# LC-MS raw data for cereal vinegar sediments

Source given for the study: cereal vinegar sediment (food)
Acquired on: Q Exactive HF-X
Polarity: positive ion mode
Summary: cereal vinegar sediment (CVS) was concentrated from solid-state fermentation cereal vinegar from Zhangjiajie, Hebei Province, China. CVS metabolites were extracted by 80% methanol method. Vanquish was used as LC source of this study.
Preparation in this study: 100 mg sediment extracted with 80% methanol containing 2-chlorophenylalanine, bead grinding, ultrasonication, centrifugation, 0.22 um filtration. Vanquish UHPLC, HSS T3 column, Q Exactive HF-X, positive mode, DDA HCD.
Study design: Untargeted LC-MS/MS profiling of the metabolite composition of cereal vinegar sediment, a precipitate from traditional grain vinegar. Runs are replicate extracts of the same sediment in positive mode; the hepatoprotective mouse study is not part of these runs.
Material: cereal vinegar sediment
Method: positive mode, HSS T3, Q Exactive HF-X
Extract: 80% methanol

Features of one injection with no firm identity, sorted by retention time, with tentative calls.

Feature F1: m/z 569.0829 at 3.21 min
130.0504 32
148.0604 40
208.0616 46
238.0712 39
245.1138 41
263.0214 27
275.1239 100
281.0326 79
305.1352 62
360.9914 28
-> Small ions: 130.0504 C5H8NO3+.

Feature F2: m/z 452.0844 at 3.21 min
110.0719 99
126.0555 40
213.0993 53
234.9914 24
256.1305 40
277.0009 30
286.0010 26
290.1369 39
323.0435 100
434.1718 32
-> Mass differences fit C5H7NO3 to 323.0435. Small ions: 126.0555 C6H8NO2+, 110.0719 C5H8N3+.

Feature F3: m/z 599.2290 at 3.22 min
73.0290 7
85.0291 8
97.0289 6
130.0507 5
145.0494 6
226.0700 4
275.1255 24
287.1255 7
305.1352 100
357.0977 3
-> Mass differences fit C12H20O10 to 275.1255. Small ions: 97.0289 C5H5O2+, 85.0291 C4H5O2+, 73.0290 C3H5O2+.
